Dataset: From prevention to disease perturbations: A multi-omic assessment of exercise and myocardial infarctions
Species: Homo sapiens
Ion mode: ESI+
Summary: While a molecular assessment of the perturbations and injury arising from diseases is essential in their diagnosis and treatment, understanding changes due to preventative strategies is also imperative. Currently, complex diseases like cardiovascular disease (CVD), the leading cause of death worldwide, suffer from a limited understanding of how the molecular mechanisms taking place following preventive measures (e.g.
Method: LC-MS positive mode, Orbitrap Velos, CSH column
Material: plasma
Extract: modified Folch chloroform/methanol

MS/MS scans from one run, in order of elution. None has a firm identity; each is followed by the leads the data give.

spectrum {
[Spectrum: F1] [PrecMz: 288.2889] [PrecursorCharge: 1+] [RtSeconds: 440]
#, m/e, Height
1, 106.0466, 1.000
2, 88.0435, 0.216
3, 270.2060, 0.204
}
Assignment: The ion is C17H38NO2+.

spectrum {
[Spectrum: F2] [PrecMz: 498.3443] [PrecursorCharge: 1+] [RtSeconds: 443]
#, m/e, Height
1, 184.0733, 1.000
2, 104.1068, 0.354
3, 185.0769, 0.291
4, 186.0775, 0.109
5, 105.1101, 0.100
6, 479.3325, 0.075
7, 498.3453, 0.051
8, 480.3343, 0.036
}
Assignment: Best ion formula, uncertain: C24H51NO7P+. Likely class: Glycerophospholipids. What was isolated is the M+2 isotope of that ion.

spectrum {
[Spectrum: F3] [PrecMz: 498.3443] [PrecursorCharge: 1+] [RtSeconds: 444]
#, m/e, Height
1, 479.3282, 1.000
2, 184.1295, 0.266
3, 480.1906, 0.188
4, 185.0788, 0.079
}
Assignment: Best ion formula, uncertain: C24H51NO7P+. What was isolated is the M+2 isotope of that ion.

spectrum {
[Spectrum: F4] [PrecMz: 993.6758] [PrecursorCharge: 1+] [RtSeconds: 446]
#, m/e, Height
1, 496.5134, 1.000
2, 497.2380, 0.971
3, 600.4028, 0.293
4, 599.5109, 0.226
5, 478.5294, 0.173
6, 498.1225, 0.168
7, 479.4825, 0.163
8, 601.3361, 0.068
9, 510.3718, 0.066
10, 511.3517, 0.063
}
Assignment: Best ion formula, uncertain: C48H101N2O14P2+. What was isolated is the M+2 isotope of that ion.

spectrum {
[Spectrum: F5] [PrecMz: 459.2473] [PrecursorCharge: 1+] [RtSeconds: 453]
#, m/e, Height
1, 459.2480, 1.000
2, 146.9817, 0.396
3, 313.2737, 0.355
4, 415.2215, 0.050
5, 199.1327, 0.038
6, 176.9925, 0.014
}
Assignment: Tentatively C=COP(=O)(O)OCC(O)COC(=O)CCCCCCCCCCCCCCC or a related isomer (C21H41O7P, [M+Na]+). Likely class: Glycerophospholipids.
Ranked candidates for C21H41O7P [M+Na]+: C=COP(=O)(O)OCC(O)COC(=O)CCCCCCCCCCCCCCC (25%); CCCCCCCCCCCCCCCC(=O)OCC(O)COP1(=O)OCCO1 (in silico) (10%); something else (65%)
Assigned peaks: 146.9817 C2H5NaO4P+; 199.1327 C11H19O3+; 313.2737 C19H37O3+ (C2H4NaO4P lost); 415.2215 C19H37NaO6P+ (C2H4O lost); 459.2480 C21H41NaO7P+ precursor

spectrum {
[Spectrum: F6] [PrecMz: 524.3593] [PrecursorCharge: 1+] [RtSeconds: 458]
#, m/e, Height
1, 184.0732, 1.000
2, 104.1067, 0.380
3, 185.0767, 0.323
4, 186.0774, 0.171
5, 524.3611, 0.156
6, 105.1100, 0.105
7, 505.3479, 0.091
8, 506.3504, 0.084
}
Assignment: Best ion formula, uncertain: C26H53NO7P+. What was isolated is the M+2 isotope of that ion.

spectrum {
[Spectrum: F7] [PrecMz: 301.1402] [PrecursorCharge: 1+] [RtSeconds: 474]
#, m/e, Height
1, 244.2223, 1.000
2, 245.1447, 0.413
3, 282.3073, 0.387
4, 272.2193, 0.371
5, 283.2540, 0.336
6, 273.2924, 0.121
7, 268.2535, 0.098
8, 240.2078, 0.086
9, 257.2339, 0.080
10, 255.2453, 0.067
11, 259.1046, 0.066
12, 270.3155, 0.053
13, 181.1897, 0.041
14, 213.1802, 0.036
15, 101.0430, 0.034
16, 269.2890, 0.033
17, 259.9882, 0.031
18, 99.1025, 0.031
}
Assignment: The ion is C16H22NaO4+. This ion alone may not settle the call.

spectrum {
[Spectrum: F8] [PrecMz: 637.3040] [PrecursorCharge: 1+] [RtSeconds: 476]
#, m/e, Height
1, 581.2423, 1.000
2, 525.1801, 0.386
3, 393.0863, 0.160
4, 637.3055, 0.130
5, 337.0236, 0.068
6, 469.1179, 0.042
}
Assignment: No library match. Tentative formulas, best first: C29H49O15+ 0.83. If C29H49O15+: fragment formulas: 581.2423 C25H41O15+, 525.1801 C21H33O15+, 469.1179 C17H25O15+, 393.0863 C11H21O15+, 337.0236 C7H13O15+. Losses from the precursor: C4H8 to 581.2423.

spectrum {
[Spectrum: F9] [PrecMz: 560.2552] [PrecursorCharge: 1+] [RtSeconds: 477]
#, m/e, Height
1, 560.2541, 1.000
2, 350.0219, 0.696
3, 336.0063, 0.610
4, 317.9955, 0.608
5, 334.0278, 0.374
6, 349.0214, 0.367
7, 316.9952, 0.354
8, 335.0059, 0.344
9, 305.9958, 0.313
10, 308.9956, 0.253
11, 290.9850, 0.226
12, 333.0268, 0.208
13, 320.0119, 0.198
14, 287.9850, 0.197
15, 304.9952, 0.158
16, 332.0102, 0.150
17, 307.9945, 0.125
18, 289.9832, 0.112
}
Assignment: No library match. No formula scored well.

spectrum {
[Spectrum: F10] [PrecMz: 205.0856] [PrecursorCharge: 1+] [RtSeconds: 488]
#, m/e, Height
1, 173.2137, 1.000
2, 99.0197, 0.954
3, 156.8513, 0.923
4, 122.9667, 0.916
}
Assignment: Best ion formula, uncertain: C12H13O3+. This scan alone may not settle the call.

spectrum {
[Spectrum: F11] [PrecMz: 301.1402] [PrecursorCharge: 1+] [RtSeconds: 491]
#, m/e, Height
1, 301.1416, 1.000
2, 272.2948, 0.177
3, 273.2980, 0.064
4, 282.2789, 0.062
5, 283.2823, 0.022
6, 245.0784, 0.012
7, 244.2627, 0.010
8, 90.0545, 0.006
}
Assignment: The ion is C16H22NaO4+. This ion alone may not settle the call.

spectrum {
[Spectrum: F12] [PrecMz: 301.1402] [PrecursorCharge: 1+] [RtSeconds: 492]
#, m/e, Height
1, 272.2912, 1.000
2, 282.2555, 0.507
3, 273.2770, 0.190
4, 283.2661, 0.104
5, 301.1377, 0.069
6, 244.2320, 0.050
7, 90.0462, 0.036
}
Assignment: The ion is C16H22NaO4+. This ion alone may not settle the call. Much of the strong signal is not assigned to this ion.

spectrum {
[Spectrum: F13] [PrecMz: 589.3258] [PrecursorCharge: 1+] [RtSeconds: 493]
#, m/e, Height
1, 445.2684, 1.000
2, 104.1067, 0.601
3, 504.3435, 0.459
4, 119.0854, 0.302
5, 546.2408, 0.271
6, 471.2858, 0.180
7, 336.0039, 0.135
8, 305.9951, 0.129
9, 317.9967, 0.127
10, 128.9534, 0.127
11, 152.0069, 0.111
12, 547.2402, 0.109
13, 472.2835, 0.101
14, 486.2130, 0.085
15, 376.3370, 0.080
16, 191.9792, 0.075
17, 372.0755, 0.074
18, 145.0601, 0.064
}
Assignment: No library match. No formula scored well. Low-mass fragments fit 145.0601 C5H9N2O3+, 119.0854 C9H11+, 104.1067 C5H14NO+. Possible markers: 104.1067 (choline).

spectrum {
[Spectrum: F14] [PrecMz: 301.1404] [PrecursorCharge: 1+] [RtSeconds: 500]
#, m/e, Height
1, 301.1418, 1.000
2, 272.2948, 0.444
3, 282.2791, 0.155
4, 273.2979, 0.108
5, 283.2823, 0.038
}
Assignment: The ion is C16H22NaO4+. This ion alone may not settle the call.

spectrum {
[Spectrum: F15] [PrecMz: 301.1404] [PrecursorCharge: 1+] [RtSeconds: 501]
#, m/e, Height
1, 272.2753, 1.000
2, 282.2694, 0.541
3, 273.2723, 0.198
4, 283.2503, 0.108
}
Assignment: Best ion formula, uncertain: C16H22NaO4+. Much of the strong signal is not assigned to this ion.
